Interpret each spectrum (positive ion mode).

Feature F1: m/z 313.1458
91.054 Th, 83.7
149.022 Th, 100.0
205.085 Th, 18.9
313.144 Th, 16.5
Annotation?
Ion formula C19H21O4+; adduct and structure open. This scan alone may not settle the call. Eluted at 4.0 min.

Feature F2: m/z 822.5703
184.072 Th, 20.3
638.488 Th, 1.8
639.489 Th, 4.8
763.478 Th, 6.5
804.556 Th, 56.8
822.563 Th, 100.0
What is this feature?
Likely the lipid PC 38:6;O (C46H80NO9P, [M+H]+). (p = 0.83). Eluted at 4.0 min.
Peak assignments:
- 639.489: C41H68O3P+ (C5H13NO6 lost)
- 804.556: C46H79NO8P+ (H2O lost)
- 822.563: precursor

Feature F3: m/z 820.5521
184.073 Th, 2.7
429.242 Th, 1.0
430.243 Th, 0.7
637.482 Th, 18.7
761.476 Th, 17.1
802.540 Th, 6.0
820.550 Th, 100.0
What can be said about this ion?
Likely the lipid PC 36:4;O (C44H80NO9P, [M+Na]+). (p = 0.86). Eluted at 4.1 min.
Peak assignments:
- 761.476: C41H71NaO9P+ (C3H9N lost)
- 802.540: C44H78NNaO8P+ (H2O lost)
- 820.550: precursor

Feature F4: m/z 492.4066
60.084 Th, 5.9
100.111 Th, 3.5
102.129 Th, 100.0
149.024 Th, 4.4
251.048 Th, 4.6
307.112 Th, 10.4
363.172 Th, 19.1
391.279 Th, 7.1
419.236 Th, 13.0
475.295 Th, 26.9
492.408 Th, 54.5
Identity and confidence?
Best ion formula, uncertain: C30H54NO4+. The call may need more than this one scan. (p = 0.73). Eluted at 4.1 min.
Peak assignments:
- 149.024: C8H5O3+
- 492.408: precursor

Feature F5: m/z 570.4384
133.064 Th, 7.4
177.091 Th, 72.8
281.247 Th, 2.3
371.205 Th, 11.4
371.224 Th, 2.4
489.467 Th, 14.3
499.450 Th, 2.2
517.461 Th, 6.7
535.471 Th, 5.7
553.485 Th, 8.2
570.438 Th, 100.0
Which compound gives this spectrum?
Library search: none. Candidate ion formulas, none certain: C32H60NO7+ (51% of fragment height). Eluted at 4.1 min.

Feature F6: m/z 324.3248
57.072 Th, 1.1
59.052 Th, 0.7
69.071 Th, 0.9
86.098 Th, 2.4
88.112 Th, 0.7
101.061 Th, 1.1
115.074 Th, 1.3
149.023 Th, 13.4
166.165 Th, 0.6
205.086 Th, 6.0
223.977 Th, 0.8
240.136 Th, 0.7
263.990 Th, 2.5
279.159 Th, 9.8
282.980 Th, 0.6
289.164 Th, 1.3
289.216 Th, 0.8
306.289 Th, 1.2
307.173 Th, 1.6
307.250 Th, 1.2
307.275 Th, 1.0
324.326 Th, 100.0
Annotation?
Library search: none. No confident formula. Small ions: 101.061 C5H9O2+, 88.112 C5H14N+, 69.071 C5H9+. Eluted at 4.2 min.

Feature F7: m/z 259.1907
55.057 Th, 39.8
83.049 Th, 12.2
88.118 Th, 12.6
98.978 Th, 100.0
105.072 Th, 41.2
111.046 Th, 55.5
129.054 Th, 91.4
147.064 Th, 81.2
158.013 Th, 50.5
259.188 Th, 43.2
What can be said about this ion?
Ion formula C14H27O4+; adduct and structure open. Eluted at 4.2 min.

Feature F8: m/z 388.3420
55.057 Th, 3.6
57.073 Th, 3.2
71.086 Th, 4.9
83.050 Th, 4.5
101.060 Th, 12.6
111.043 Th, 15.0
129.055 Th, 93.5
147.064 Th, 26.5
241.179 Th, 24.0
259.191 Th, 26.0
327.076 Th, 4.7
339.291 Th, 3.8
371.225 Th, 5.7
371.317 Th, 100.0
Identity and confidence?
[M+NH4]+ of C22H42O4, probably Di(2-ethylhexyl) adipate, CCCCC(CC)COC(=O)CCCCC(=O)OCC(CC)CCCC. Class: Fatty Acyls. (p = 0.84). Eluted at 4.3 min.
Peak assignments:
- 71.086: C5H11+
- 83.050: C5H7O+
- 101.060: C5H9O2+
- 111.043: C6H7O2+
- 129.055: C6H9O3+
- 259.191: C14H27O4+ from *OC(=O)CCCCC(=O)OCC(CC)CCCC
- 371.317: C22H43O4+ (NH3 lost)
Chance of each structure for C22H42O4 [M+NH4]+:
- Di(2-ethylhexyl) adipate, CCCCC(CC)COC(=O)CCCCC(=O)OCC(CC)CCCC 84%
- Dioctyl adipate, CCCCCCCCOC(=O)CCCCC(=O)OCCCCCCCC 7%
- something else 9%

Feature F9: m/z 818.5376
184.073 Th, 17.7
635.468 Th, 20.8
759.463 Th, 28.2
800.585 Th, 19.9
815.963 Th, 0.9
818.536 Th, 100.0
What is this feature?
Best ion formula, uncertain: C44H78NNaO9P+. This ion alone may not settle the call. Eluted at 4.3 min.

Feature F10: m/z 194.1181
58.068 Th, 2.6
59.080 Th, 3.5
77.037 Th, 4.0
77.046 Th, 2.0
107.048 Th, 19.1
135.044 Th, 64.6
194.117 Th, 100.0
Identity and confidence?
Best ion formula, uncertain: C11H16NO2+. The call may need more than this one scan. (p = 0.68). Eluted at 4.4 min.
Peak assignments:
- 135.044: C8H7O2+ (C3H9N lost)
- 194.117: precursor

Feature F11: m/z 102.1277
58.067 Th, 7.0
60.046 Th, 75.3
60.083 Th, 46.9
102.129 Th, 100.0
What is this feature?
Best ion formula, uncertain: C6H16N+. Eluted at 4.4 min.

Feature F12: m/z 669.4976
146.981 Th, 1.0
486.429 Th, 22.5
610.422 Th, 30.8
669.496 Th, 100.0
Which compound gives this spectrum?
Tentatively the lipid SM 30:1;O2 (C35H71N2O6P, [M+Na]+). (p = 0.54). Eluted at 4.4 min.
Peak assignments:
- 610.422: C32H62NNaO6P+ (C3H9N lost)
- 669.496: precursor

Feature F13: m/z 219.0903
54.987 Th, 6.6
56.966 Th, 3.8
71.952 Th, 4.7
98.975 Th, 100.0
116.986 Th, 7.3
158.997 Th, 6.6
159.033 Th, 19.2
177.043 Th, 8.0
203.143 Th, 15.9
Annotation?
Likely metal adduct ion. (p = 0.71). Eluted at 4.5 min.

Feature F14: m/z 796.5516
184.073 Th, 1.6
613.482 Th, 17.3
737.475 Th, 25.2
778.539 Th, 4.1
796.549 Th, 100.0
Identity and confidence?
Likely the lipid PC 34:2;O (C42H80NO9P, [M+Na]+). (p = 0.82). Eluted at 4.5 min.
Peak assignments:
- 737.475: C39H71NaO9P+ (C3H9N lost)
- 778.539: C42H78NNaO8P+ (H2O lost)
- 796.549: precursor

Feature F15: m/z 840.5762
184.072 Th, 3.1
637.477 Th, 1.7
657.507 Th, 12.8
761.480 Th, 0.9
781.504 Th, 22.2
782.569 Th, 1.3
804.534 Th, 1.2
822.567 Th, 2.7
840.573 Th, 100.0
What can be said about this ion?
Best ion formula, uncertain: C46H83NO10P+. This ion alone may not settle the call. (p = 0.62). Eluted at 4.5 min.
Peak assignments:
- 184.072: C9H12O4+•
- 781.504: C43H74O10P+ (C3H9N lost)
- 782.569: C44H81NO8P+ (C2H2O2 lost)
- 822.567: C46H81NO9P+ (H2O lost)
- 840.573: precursor

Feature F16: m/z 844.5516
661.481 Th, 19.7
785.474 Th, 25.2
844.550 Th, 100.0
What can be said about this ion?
Likely the lipid PC 38:6;O (C46H80NO9P, [M+Na]+). (p = 0.79). Eluted at 4.5 min.
Peak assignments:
- 785.474: C43H71NaO9P+ (C3H9N lost)
- 844.550: precursor

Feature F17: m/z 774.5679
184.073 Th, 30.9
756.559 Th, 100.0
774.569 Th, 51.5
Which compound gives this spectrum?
Likely the lipid PC 34:2;O (C42H80NO9P, [M+H]+). (p = 0.75). Eluted at 4.5 min.
Peak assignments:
- 184.073: C5H15NO4P+
- 756.559: C42H79NO8P+ (H2O lost)
- 774.569: precursor

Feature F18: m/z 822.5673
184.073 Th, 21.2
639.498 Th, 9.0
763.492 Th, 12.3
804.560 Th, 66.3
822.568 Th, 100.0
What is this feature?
Best ion formula, uncertain: C46H81NO9P+. Eluted at 4.5 min.

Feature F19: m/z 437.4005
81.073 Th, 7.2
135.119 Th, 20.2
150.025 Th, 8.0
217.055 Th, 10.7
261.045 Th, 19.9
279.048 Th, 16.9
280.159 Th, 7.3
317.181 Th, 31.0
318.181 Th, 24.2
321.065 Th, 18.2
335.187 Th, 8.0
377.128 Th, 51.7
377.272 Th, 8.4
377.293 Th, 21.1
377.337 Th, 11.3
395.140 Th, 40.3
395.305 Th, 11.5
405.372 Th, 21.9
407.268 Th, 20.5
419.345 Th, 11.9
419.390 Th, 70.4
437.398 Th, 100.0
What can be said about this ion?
Best ion formula, uncertain: C28H53O3+. Eluted at 4.6 min.

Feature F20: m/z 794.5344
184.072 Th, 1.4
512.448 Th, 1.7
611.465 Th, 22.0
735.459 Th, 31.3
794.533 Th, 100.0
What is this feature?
Likely the lipid PC 34:3;O (C42H78NO9P, [M+Na]+). (p = 0.82). Eluted at 4.6 min.
Peak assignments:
- 512.448: C34H58NO2+
- 735.459: C39H69NaO9P+ (C3H9N lost)
- 794.533: precursor

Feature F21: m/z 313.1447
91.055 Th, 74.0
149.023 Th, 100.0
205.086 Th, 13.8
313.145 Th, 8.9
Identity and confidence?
[M+H]+ of C19H20O4; probably Benzyl butyl phthalate, CCCCOC(=O)c1ccccc1C(=O)OCc1ccccc1 or a near isomer. Class: Benzene and substituted derivatives. (p = 0.90). Eluted at 4.6 min.
Peak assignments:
- 91.055: C7H7+
- 149.023: C8H5O3+ (C11H16O lost)
- 205.086: C12H13O3+ (C7H8O lost)
- 313.145: precursor
Chance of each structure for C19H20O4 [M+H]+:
- Benzyl butyl phthalate, CCCCOC(=O)c1ccccc1C(=O)OCc1ccccc1 90%
- something else 10%

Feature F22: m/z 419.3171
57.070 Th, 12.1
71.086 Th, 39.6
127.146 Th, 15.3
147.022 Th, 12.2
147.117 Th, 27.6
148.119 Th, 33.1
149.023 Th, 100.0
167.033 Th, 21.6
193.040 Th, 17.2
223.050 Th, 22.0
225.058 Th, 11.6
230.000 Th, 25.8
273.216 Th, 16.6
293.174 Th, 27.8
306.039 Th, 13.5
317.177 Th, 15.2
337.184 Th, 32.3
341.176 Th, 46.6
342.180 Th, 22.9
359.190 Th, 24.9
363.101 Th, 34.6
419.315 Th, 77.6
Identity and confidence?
Ion formula C26H43O4+; adduct and structure open. Eluted at 4.6 min.

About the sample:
Run type: pooled QC
Title: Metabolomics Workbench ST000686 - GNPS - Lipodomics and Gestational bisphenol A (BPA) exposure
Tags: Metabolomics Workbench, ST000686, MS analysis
